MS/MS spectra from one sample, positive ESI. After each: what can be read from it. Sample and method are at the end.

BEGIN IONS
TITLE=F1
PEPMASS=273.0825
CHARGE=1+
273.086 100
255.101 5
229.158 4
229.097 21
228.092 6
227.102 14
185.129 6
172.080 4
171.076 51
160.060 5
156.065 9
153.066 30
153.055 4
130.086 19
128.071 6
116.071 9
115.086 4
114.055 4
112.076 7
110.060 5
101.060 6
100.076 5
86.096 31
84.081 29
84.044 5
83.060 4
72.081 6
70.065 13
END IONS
Small ions: 171.076 C7H11N2O3+, 116.071 C5H10NO2+, 115.086 C5H11N2O+, 114.055 C5H8NO2+, 84.044 C4H6NO+, 83.060 C4H7N2+, 72.081 C4H10N+, 70.065 C4H8N+. Ranked ion formulas (unconfirmed): C9H13N4O6+ 0.46. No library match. Eluted at 34 s.

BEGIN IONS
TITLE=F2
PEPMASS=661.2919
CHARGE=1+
262.131 5
221.105 5
203.091 23 C9H15O5+
186.087 5
185.081 36 C9H13O4+
167.072 4
155.070 14 C8H11O3+
148.114 5
145.051 5
144.074 9
143.070 100 C7H11O3+
139.077 5
127.077 5
127.039 13 C6H7O3+
117.056 5
113.060 53 C6H9O2+
111.045 4 C6H7O2+
109.029 5 C6H5O2+
103.040 5 C4H7O3+
101.060 10 C5H9O2+
99.045 8 C5H7O2+
97.028 77 C5H5O2+
87.044 10 C4H7O2+
85.028 47 C4H5O2+
84.081 4
81.033 8 C5H5O+
70.066 5
59.050 9 C3H7O+
END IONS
Best ion formula, uncertain: C27H49O18+. Confidence 0.81. Eluted at 35 s.

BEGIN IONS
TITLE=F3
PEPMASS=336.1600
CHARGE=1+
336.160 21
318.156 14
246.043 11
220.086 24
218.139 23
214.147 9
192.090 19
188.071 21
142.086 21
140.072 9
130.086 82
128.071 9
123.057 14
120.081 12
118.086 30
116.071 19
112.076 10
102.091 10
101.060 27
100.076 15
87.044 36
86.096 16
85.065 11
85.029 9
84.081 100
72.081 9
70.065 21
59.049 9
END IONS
Small ions: 128.071 C6H10NO2+, 120.081 C8H10N+, 118.086 C5H12NO2+, 116.071 C5H10NO2+, 87.044 C4H7O2+, 86.096 C5H12N+, 85.029 C4H5O2+, 84.081 C5H10N+, 72.081 C4H10N+, 70.065 C4H8N+, 59.049 C3H7O+. No formula scored well. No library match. Eluted at 37 s.

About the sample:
Sample origin: Homo sapiens
Instrument: Q Exactive
Preparation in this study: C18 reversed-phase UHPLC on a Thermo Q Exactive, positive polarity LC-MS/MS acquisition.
Method: C18 RP-UHPLC, positive mode, Q Exactive
Material: feces
Project: ONR HumanStudy
